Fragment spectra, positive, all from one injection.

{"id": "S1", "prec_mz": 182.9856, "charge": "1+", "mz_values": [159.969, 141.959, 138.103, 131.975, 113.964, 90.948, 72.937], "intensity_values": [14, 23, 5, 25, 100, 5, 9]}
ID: Reads as inorganic or metal-containing ion. (p = 0.80). Observed at 1.4 min.

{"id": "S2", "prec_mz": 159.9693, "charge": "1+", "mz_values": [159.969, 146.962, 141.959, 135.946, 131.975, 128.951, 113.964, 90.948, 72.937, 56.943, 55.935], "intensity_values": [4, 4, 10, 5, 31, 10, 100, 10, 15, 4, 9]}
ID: Reads as inorganic or metal-containing ion. (p = 0.80). Observed at 1.4 min.

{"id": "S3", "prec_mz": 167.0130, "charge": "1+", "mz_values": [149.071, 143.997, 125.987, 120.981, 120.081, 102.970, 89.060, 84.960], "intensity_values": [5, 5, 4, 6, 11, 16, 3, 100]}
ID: Likely calcium adduct ion: CaC5H7N2O2+. (p = 0.86). Observed at 1.4 min.

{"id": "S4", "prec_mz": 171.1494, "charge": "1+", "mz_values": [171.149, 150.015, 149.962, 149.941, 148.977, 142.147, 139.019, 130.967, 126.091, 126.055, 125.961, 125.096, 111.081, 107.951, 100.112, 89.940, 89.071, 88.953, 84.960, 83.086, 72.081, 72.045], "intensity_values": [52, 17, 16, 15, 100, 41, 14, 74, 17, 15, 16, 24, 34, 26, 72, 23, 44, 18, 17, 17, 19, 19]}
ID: Best ion formula, uncertain: C9H19N2O+. Observed at 1.5 min.

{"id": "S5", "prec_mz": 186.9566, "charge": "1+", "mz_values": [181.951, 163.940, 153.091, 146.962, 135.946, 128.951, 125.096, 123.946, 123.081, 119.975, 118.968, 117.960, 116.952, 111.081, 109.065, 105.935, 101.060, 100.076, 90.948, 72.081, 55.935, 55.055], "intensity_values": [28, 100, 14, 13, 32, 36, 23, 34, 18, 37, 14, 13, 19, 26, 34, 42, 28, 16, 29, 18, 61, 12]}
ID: Reads as inorganic or metal-containing ion. (p = 0.80). Observed at 1.5 min.

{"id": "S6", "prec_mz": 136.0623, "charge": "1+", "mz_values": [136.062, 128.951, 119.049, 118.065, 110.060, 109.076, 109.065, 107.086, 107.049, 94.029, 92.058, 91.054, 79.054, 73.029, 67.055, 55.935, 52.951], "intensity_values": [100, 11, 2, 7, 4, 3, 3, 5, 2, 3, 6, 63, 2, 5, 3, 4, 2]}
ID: Best ion formula, uncertain: C5H6N5+. Observed at 1.5 min.

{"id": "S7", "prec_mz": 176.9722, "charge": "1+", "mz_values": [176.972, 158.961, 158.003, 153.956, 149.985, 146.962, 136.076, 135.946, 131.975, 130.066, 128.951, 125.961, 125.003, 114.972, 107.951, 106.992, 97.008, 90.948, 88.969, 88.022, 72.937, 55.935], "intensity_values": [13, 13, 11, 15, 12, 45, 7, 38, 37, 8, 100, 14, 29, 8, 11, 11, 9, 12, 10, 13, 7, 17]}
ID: Reads as inorganic or metal-containing ion. (p = 0.80). Observed at 1.5 min.

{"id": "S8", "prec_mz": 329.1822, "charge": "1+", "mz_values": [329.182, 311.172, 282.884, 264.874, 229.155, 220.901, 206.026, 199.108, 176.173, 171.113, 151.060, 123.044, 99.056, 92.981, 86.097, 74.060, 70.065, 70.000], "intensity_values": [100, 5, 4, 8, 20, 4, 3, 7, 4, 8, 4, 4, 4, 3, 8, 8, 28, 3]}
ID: Best ion formula, uncertain: C14H25N4O5+. (p = 0.86). Observed at 1.5 min.
Assigned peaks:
- 70.065 C4H8N+
- 74.060 C3H8NO+
- 86.097 C5H12N+
- 92.981 CHO5+
- 99.056 C4H7N2O+
- 123.044 C7H7O2+
- 151.060 C5H11O5+
- 171.113 C8H15N2O2+
- 199.108 C9H15N2O3+
- 229.155 C11H21N2O3+
- 311.172 C14H23N4O4+
- 329.182 C14H25N4O5+ precursor
Structure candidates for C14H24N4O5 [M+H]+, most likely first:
- 0.07 CCC(C)C(NC(=O)C1CCCN1C(=O)CNC(N)=O)C(=O)O (in silico)
- 0.05 CC(N)C(=O)NC(C)C(=O)N1CCCC1C(=O)NC(C)C(=O)O
- 0.04 COC(=O)NC(C(=O)N1CCCC1C(=O)NCC(N)=O)C(C)C
- 0.84 not listed

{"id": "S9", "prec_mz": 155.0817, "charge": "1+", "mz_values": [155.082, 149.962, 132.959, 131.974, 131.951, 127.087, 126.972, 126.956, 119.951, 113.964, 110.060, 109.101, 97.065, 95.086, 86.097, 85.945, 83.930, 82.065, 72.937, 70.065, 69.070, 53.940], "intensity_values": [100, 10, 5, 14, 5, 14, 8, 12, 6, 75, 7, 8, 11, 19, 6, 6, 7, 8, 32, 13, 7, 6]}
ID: C7H11N2O2+; most likely C7H10N2O2 as [M+H]+. No structure assigned. Observed at 1.5 min.

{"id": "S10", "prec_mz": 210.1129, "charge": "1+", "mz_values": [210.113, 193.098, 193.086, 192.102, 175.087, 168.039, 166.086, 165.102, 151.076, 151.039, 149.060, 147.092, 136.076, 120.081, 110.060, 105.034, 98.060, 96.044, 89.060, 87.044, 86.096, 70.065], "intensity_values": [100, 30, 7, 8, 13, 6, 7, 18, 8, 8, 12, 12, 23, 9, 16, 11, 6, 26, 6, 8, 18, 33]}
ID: C11H16NO3+; most likely C11H15NO3 as [M+H]+. No structure assigned. (p = 0.72). Observed at 1.5 min.
Assigned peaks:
- 70.065 C4H8N+
- 86.096 C5H12N+
- 87.044 C4H7O2+
- 96.044 C5H6NO+
- 98.060 C5H8NO+
- 105.034 C7H5O+
- 110.060 C6H8NO+
- 120.081 C8H10N+
- 136.076 C8H10NO+
- 149.060 C9H9O2+
- 151.039 C8H7O3+
- 151.076 C9H11O2+
- 166.086 C9H12NO2+
- 192.102 C11H14NO2+
- 193.086 C11H13O3+
- 210.113 C11H16NO3+ precursor

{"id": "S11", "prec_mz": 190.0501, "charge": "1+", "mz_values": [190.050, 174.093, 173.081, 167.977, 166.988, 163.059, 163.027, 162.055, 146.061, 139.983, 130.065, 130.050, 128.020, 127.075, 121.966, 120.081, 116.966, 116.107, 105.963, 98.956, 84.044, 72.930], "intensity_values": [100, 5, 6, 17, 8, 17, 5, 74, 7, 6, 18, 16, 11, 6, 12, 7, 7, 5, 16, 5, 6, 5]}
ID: Likely Kynurenic acid, O=C(O)c1cc(=O)c2ccccc2[nH]1 (C10H7NO3, [M+H]+). Observed at 1.5 min.

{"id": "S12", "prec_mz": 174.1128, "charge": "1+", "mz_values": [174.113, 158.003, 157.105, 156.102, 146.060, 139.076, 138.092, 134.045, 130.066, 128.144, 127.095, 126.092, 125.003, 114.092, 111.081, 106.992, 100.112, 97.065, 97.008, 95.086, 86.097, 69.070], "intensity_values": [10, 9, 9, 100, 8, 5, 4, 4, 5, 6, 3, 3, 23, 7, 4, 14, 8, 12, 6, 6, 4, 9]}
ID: C8H16NO3+; most likely C8H15NO3 as [M+H]+. No structure assigned. (p = 0.79). Observed at 1.5 min.
Assigned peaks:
- 69.070 C5H9+
- 86.097 C5H12N+
- 95.086 C7H11+
- 97.065 C6H9O+
- 100.112 C6H14N+
- 114.092 C6H12NO+
- 138.092 C8H12NO+
- 139.076 C8H11O2+
- 156.102 C8H14NO2+
- 174.113 C8H16NO3+ precursor
Structure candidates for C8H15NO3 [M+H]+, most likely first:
- 0.10 8-amino-3-oxooctanoic acid, NCCCCCC(=O)CC(=O)O
- 0.90 not listed

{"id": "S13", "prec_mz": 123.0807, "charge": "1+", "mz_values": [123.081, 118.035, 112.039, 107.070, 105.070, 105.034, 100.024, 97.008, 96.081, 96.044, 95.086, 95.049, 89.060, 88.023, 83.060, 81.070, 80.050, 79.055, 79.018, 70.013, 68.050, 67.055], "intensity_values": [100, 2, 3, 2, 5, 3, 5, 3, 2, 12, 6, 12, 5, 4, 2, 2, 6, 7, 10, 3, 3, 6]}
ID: C8H11O+; most likely C8H10O as [M+H]+. No structure assigned. Observed at 1.6 min.

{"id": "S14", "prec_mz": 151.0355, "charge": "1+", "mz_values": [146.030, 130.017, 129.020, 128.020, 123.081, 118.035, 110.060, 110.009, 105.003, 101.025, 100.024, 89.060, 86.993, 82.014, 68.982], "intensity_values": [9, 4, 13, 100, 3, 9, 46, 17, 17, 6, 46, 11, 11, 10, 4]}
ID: Likely magnesium adduct ion: MgC5H7N2O2+. A better scan would help confirm this. (p = 0.77). Observed at 1.6 min.

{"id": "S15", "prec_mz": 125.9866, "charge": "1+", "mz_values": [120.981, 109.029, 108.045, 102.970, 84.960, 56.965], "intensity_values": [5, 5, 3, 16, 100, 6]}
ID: Likely calcium adduct ion: CaC3H4NO2+. (p = 0.65). Observed at 1.6 min.

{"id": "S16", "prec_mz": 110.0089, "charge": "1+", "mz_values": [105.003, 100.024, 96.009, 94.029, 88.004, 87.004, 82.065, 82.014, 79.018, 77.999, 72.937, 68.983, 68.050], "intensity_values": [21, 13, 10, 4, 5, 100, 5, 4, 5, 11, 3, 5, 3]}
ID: Likely magnesium adduct ion: MgC3H4NO2+. (p = 0.94). Observed at 1.6 min.

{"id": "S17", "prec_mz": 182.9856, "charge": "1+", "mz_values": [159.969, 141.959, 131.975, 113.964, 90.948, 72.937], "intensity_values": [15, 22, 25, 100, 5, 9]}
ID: Reads as inorganic or metal-containing ion. (p = 0.80). Observed at 1.6 min.

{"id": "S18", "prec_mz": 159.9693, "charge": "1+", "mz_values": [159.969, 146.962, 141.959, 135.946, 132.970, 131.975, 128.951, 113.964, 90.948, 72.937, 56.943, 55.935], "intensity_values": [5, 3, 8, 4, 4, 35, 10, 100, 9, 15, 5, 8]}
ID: Reads as inorganic or metal-containing ion. (p = 0.80). Observed at 1.6 min.

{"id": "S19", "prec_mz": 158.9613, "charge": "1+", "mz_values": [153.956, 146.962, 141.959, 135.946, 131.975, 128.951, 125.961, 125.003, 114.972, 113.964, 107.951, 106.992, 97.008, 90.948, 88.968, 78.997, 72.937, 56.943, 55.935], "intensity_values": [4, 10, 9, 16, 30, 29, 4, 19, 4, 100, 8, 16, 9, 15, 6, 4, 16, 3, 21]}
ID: Reads as inorganic or metal-containing ion. (p = 0.80). Observed at 1.6 min.

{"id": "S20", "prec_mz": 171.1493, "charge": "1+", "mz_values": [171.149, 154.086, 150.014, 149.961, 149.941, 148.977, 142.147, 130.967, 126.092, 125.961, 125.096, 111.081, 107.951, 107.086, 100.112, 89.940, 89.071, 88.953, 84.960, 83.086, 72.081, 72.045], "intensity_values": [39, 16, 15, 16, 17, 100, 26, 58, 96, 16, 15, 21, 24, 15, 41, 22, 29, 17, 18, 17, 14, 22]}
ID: Best ion formula, uncertain: C9H19N2O+. A better scan would help confirm this. Observed at 1.6 min.

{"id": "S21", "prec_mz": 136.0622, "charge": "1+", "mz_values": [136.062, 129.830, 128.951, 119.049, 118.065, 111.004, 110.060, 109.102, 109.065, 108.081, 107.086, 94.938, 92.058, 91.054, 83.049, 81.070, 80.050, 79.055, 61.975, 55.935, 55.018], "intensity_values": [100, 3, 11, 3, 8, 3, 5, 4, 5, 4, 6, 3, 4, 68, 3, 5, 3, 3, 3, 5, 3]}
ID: Best ion formula, uncertain: C5H6N5+. Observed at 1.7 min.

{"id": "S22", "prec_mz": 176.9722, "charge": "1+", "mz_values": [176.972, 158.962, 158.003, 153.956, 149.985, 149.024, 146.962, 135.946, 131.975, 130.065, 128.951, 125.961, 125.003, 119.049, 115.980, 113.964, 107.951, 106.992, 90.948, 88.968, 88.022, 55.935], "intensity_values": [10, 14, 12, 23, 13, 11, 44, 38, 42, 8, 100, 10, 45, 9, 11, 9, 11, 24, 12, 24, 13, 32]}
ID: Reads as inorganic or metal-containing ion. (p = 0.80). Observed at 1.7 min.
